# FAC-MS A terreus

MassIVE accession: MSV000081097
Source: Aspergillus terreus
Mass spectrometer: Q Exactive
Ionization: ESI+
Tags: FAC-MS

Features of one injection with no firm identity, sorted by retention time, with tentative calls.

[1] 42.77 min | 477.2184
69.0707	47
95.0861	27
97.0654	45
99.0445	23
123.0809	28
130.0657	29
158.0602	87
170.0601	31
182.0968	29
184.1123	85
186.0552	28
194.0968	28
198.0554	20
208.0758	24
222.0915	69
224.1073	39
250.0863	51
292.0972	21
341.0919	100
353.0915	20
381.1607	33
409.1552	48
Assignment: Low-mass fragments fit 130.0657 C9H8N+, 123.0809 C8H11O+, 99.0445 C5H7O2+, 97.0654 C6H9O+, 95.0861 C7H11+.

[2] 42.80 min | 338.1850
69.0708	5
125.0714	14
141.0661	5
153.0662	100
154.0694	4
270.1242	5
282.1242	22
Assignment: Low-mass fragments fit 153.0662 C7H9N2O2+, 141.0661 C6H9N2O2+, 125.0714 C6H9N2O+.

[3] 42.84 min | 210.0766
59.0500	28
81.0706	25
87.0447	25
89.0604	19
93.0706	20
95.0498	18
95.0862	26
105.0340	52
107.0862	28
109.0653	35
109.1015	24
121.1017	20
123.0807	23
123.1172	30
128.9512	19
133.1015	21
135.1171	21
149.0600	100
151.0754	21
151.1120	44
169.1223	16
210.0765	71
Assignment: Low-mass fragments fit 123.0807 C8H11O+, 109.0653 C7H9O+, 107.0862 C8H11+, 95.0862 C7H11+, 95.0498 C6H7O+, 89.0604 C4H9O2+, 87.0447 C4H7O2+.

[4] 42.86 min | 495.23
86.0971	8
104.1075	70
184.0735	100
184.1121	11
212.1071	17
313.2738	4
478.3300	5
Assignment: Low-mass fragments fit 104.1075 C5H14NO+, 86.0971 C5H12N+.

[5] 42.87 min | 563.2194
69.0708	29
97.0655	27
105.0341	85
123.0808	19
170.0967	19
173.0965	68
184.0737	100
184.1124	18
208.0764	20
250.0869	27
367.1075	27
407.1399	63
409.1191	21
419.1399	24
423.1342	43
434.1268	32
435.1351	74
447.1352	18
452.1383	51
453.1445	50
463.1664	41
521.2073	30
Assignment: Low-mass fragments fit 170.0967 C12H12N+, 123.0808 C8H11O+, 97.0655 C6H9O+.

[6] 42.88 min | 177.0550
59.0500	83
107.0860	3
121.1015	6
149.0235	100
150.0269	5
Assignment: Not annotated.

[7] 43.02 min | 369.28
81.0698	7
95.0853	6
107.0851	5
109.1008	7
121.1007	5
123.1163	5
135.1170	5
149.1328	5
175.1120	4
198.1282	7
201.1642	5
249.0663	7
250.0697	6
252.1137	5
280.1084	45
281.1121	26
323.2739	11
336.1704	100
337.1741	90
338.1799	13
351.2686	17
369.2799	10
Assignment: Low-mass fragments fit 149.1328 C11H17+, 135.1170 C10H15+, 95.0853 C7H11+, 81.0698 C6H9+.

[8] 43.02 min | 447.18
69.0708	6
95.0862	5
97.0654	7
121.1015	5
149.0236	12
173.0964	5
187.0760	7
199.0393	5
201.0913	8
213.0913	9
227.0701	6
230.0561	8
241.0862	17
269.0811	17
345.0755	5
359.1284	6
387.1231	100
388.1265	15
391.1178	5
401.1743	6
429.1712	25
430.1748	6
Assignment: Low-mass fragments fit 97.0654 C6H9O+, 95.0862 C7H11+.

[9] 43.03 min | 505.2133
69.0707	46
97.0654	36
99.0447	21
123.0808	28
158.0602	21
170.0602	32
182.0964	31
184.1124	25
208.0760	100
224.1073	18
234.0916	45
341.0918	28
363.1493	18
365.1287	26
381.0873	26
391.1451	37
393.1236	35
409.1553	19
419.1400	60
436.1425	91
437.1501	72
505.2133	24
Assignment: Low-mass fragments fit 123.0808 C8H11O+, 99.0447 C5H7O2+, 97.0654 C6H9O+.

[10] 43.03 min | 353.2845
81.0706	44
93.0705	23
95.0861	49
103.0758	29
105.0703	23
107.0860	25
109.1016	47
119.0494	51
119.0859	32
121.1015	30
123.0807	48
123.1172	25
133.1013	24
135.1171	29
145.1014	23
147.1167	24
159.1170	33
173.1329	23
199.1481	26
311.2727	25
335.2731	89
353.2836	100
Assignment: Low-mass fragments fit 173.1329 C13H17+, 159.1170 C12H15+, 147.1167 C11H15+, 145.1014 C11H13+, 135.1171 C10H15+, 133.1013 C10H13+, 123.1172 C9H15+, 123.0807 C8H11O+, 121.1015 C9H13+, 119.0859 C9H11+, 109.1016 C8H13+, 107.0860 C8H11+, 105.0703 C8H9+, 103.0758 C5H11O2+, 95.0861 C7H11+, 93.0705 C7H9+.

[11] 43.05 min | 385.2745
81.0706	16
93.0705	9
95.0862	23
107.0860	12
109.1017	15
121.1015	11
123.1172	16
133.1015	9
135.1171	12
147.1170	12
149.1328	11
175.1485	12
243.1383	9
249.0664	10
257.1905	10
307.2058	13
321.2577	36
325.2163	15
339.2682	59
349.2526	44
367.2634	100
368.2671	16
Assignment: Low-mass fragments fit 149.1328 C11H17+, 147.1170 C11H15+, 135.1171 C10H15+, 133.1015 C10H13+, 123.1172 C9H15+, 121.1015 C9H13+, 109.1017 C8H13+, 107.0860 C8H11+, 95.0862 C7H11+, 93.0705 C7H9+.

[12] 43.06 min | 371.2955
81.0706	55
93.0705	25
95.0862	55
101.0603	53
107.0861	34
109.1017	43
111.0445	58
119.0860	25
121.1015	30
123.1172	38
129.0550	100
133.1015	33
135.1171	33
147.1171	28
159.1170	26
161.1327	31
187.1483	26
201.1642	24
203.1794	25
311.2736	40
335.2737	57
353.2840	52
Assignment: Low-mass fragments fit 161.1327 C12H17+, 159.1170 C12H15+, 147.1171 C11H15+, 135.1171 C10H15+, 133.1015 C10H13+, 129.0550 C6H9O3+, 123.1172 C9H15+, 121.1015 C9H13+, 119.0860 C9H11+, 111.0445 C6H7O2+, 109.1017 C8H13+, 107.0861 C8H11+, 101.0603 C5H9O2+, 95.0862 C7H11+, 93.0705 C7H9+.

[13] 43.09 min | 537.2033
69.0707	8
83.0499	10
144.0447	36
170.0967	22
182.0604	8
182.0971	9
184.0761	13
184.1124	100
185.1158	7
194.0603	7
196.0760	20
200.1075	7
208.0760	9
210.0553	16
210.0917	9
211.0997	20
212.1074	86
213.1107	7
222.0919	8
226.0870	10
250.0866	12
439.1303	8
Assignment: Low-mass fragments fit 170.0967 C12H12N+.

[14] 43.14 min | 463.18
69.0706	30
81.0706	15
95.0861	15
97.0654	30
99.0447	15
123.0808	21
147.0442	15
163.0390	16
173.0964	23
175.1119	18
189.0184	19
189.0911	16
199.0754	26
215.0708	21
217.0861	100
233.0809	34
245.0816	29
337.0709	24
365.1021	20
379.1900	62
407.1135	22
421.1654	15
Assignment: Low-mass fragments fit 123.0808 C8H11O+, 99.0447 C5H7O2+, 97.0654 C6H9O+, 95.0861 C7H11+.

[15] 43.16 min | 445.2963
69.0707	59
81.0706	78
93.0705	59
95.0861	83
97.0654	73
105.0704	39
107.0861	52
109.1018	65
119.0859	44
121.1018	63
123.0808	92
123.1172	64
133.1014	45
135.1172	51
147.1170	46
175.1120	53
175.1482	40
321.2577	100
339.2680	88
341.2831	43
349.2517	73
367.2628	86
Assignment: Low-mass fragments fit 147.1170 C11H15+, 135.1172 C10H15+, 133.1014 C10H13+, 123.1172 C9H15+, 123.0808 C8H11O+, 121.1018 C9H13+, 119.0859 C9H11+, 109.1018 C8H13+, 107.0861 C8H11+, 105.0704 C8H9+, 97.0654 C6H9O+, 95.0861 C7H11+, 93.0705 C7H9+.

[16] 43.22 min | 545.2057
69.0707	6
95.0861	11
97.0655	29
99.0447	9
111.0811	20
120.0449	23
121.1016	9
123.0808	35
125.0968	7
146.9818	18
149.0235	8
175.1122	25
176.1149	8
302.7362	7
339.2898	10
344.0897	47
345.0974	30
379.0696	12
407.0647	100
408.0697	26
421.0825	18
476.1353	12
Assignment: Low-mass fragments fit 125.0968 C8H13O+, 123.0808 C8H11O+, 121.1016 C9H13+, 111.0811 C7H11O+, 99.0447 C5H7O2+, 97.0655 C6H9O+, 95.0861 C7H11+.

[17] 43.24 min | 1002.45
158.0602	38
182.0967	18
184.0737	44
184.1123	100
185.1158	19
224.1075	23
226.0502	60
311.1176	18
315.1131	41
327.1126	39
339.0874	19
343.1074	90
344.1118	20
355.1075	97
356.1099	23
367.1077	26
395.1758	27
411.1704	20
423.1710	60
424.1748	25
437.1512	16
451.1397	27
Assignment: No confident match or formula.

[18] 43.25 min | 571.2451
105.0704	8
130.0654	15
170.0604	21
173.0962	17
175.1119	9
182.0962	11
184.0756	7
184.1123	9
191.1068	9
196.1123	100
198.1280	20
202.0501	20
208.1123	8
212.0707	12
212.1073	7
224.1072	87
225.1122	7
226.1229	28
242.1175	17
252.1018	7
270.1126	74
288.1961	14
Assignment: Low-mass fragments fit 130.0654 C9H8N+, 105.0704 C8H9+.

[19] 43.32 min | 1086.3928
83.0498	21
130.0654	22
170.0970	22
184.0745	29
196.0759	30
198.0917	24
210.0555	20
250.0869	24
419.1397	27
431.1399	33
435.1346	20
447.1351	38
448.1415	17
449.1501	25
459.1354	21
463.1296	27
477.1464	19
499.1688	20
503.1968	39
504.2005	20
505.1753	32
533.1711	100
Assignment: Low-mass fragments fit 170.0970 C12H12N+, 130.0654 C9H8N+, 83.0498 C5H7O+.

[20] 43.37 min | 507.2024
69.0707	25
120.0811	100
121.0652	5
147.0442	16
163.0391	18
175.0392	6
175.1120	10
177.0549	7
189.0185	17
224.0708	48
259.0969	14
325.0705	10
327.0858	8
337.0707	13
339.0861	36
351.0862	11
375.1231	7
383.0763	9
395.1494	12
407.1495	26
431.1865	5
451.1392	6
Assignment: Low-mass fragments fit 121.0652 C8H9O+, 120.0811 C8H10N+.

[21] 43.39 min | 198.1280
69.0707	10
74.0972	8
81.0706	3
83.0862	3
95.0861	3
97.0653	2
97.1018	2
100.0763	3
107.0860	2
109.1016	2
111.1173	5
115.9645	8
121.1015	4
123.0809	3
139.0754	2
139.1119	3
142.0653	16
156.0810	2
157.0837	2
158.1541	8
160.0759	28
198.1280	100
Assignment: Low-mass fragments fit 156.0810 C11H10N+, 142.0653 C10H8N+.

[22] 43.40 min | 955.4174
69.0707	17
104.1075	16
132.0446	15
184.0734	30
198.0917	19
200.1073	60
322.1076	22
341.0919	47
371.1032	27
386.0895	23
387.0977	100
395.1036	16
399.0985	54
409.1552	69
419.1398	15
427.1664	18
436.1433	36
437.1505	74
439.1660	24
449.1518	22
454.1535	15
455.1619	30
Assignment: Low-mass fragments fit 104.1075 C5H14NO+.
